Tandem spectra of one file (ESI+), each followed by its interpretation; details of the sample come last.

{"Title": "S1", "Z": "1+", "Precursor": 273.0128, "peakList": [[132.995,0.11,"C5H4NNaS+•"],[147.011,0.17,"C6H6NNaS+•"],[148.990,0.22,"C5H4NNaOS+•"],[163.006,0.30,"C6H6NNaOS+•"],[194.990,0.01,"C7H8NaOS2+ (loss of C4H2N2)"],[273.012,1.00,"C11H10N2NaOS2+ precursor"]]}
-> Likely formula C11H10N2OS2 ([M+Na]+, ion C11H10N2NaOS2+). Class: Pyridines and derivatives. Another ion of the same compound would help confirm this. Retention time: 2.0 min.

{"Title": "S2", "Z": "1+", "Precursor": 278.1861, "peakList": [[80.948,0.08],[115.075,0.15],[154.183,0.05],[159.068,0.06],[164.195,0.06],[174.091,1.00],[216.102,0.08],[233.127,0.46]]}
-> Ranked ion formulas (unconfirmed): C15H24N3O2+, score 0.62. If right, neutral C15H23N3O2, [M+H]+. If C15H24N3O2+: fragment formulas: 233.127 C13H17N2O2+, 174.091 C11H12NO+, 115.075 C6H11O2+. Precursor loses C2H7N to 233.127. Retention time: 1.9 min.

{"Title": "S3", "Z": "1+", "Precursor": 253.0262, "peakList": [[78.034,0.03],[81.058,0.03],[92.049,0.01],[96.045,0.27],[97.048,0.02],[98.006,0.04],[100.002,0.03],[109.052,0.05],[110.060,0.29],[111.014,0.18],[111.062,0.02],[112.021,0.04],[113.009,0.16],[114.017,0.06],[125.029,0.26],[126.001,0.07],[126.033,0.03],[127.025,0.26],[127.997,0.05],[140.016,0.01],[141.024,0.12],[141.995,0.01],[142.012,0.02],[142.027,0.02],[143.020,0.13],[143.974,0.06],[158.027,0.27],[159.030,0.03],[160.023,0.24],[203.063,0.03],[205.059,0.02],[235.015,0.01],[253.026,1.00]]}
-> Small ions: 96.045 C5H6NO+, 78.034 C5H4N+. Retention time: 2.0 min.

{"Title": "S4", "Z": "1+", "Precursor": 306.0907, "peakList": [[65.039,0.03,"C5H5+"],[106.065,0.05,"C7H8N+"],[109.028,0.10,"C6H5O2+"],[120.081,0.18,"C8H10N+"],[121.088,0.49,"C8H11N+•"],[122.096,0.02,"C8H12N+"],[133.075,0.06,"C8H9N2+"],[134.071,0.03,"C7H8N3+"],[134.083,0.11,"C8H10N2+•"],[175.006,0.02],[185.001,0.28,"C6H5N2O3S+"],[306.090,1.00,"C14H16N3O3S+ precursor"]]}
-> Tentatively 4-[[4-(dimethylamino)phenyl]diazenyl]benzenesulfonic acid, CN(C)c1ccc(N=Nc2ccc(S(=O)(=O)O)cc2)cc1 (C14H15N3O3S, [M+H]+). Class: Organonitrogen compounds. Retention time: 2.2 min.
Ranked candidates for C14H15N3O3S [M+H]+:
  4-[[4-(dimethylamino)phenyl]diazenyl]benzenesulfonic acid, CN(C)c1ccc(N=Nc2ccc(S(=O)(=O)O)cc2)cc1 (0.67)
  other (0.33)

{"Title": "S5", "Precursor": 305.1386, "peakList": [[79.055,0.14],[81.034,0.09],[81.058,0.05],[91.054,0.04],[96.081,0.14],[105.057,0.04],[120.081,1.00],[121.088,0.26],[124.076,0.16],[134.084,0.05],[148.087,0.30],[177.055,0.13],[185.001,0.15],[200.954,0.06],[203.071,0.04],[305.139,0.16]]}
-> Small ions: 120.081 C8H10N+, 96.081 C6H10N+, 81.034 C5H5O+, 79.055 C6H7+. Possible markers: 120.081 (phenylalanine immonium). Retention time: 2.2 min.

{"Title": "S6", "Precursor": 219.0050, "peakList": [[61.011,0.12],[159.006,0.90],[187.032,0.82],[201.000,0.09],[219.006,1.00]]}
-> Ion formula probably C10H7N2S2+. Another ion of the same compound would help confirm this. Retention time: 2.2 min.

{"Title": "S7", "Z": "1+", "Precursor": 292.1004, "peakList": [[60.056,0.07],[79.021,0.09,"C2H7OS+"],[101.003,0.12],[121.065,0.32,"C8H9O+"],[128.016,0.28,"C5H6NOS+"],[136.021,1.00,"C7H6NS+"],[150.037,0.16,"C8H8NS+"],[151.045,0.12,"C8H9NS+•"],[232.928,0.08],[274.089,0.24,"C15H16NO2S+ (loss of H2O)"]]}
-> Likely formula C15H17NO3S ([M+H]+, ion C15H18NO3S+). Retention time: 1.8 min.

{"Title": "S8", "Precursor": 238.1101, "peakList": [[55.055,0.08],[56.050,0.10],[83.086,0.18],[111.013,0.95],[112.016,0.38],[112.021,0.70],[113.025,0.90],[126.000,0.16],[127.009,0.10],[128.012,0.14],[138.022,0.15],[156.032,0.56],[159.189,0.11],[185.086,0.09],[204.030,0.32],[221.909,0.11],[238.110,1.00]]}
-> Ranked ion formulas (unconfirmed): C9H20NO4S+, score 0.47. Small ions: 83.086 C6H11+, 56.050 C3H6N+, 55.055 C4H7+. Retention time: 2.2 min.

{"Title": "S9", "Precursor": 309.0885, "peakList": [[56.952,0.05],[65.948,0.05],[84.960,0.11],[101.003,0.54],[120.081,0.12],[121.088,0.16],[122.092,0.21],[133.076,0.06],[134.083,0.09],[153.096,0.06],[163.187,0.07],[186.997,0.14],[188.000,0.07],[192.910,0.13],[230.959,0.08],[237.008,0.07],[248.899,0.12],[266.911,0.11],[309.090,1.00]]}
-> Small ions: 133.076 C8H9N2+, 120.081 C8H10N+. Possible markers: 120.081 (phenylalanine immonium). Retention time: 2.2 min.

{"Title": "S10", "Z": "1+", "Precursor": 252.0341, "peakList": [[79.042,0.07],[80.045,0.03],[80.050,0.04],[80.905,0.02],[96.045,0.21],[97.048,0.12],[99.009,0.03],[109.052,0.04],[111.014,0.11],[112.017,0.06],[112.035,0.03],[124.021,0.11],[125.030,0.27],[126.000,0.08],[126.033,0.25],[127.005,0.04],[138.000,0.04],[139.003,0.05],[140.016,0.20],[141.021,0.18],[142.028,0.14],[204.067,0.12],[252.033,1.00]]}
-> Likely formula C11H10N2OS2 ([M+H]+, ion C11H11N2OS2+). Class: Pyridines and derivatives. The selected precursor is its M+1 isotope peak. Retention time: 2.1 min.

{"Title": "S11", "Z": "1+", "Precursor": 251.0307, "peakList": [[78.034,0.03,"C5H4N+"],[81.058,0.04],[96.045,0.31,"C5H6NO+"],[98.006,0.09,"C4H4NS+"],[109.052,0.07,"C6H7NO+•"],[110.060,0.37,"C6H8NO+"],[111.014,0.32,"C5H5NS+•"],[112.021,0.12,"C5H6NS+"],[125.029,0.66,"C6H7NS+•"],[126.001,0.14,"C5H4NOS+"],[127.008,0.04],[140.016,0.03,"C6H6NOS+"],[141.024,0.32,"C6H7NOS+•"],[141.978,0.06,"C5H4NS2+"],[158.027,0.63],[203.063,0.07,"C11H11N2S+ (loss of OS)"],[251.030,1.00,"C11H11N2OS2+ precursor"]]}
-> Likely formula C11H10N2OS2 ([M+H]+, ion C11H11N2OS2+). Class: Pyridines and derivatives. Retention time: 2.0 min.

{"Title": "S12", "Z": "1+", "Precursor": 237.0150, "peakList": [[78.034,0.05,"C5H4N+"],[96.045,0.57,"C5H6NO+"],[98.006,0.17,"C4H4NS+"],[111.014,0.88,"C5H5NS+•"],[126.001,0.24,"C5H4NOS+"],[127.008,0.23,"C5H5NOS+•"],[141.978,0.12,"C5H4NS2+ (loss of C5H5NO)"],[144.011,0.28],[189.048,0.17,"C10H9N2S+ (loss of OS)"],[237.015,1.00,"C10H9N2OS2+ precursor"]]}
-> Ion formula probably C10H9N2OS2+. Class: Pyridines and derivatives. Retention time: 1.8 min.
Ranked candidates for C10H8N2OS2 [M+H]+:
  1-oxido-2-(pyridin-2-yldisulfanyl)pyridin-1-ium, [O-][n+]1ccccc1SSc1ccccn1 (0.16)
  2-pyridin-2-ylsulfinylsulfanylpyridine, [O-][S+](Sc1ccccn1)c1ccccn1 (0.07)
  other (0.77)

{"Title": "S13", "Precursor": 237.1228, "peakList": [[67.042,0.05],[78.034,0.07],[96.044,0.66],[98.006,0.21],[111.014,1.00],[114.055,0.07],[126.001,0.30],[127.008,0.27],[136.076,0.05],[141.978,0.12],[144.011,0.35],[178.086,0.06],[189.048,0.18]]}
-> Ion formula probably C12H17N2O3+. Much of the strong signal is not assigned to this ion. Retention time: 1.8 min.

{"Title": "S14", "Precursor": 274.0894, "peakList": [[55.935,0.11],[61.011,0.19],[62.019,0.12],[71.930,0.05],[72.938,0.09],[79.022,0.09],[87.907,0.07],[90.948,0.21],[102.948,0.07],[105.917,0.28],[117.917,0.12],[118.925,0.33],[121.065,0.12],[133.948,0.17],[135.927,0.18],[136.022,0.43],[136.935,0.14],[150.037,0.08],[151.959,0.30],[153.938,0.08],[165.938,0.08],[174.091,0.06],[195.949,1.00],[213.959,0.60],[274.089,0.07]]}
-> Likely iron adduct ion: FeC9H22N4S+. Retention time: 1.8 min.

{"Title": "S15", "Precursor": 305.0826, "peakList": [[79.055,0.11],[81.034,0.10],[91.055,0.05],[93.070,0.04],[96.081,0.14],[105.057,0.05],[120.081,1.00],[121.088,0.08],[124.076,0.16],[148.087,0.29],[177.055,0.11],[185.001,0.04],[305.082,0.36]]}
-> Small ions: 96.081 C6H10N+, 79.055 C6H7+. Retention time: 2.2 min.

{"Title": "S16", "Z": "1+", "Precursor": 367.9958, "peakList": [[58.955,0.05],[60.090,0.05],[119.037,0.05],[124.137,0.05],[130.063,0.05],[132.995,0.09],[171.055,0.38,"C10H7N2O+"],[187.032,0.41,"C10H7N2S+"],[219.004,1.00,"C10H7N2S2+"],[323.759,0.06],[367.995,0.65,"C15H11N3NaOS3+ precursor"]]}
-> Ion formula probably C15H11N3NaOS3+. Retention time: 2.2 min.
Ranked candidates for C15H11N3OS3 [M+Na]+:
  O=C(NC(=S)Nc1nc(-c2ccccc2)cs1)c1cccs1 (0.46)
  other (0.54)

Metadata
MS platform: LTQ Orbitrap
Preparation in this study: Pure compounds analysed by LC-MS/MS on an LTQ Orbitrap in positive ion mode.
Run type: standard
Method: LTQ Orbitrap, positive mode
Material: pure plant-isolated natural compound
Project: MSMS-Chooser-[PF078-Stds-01]
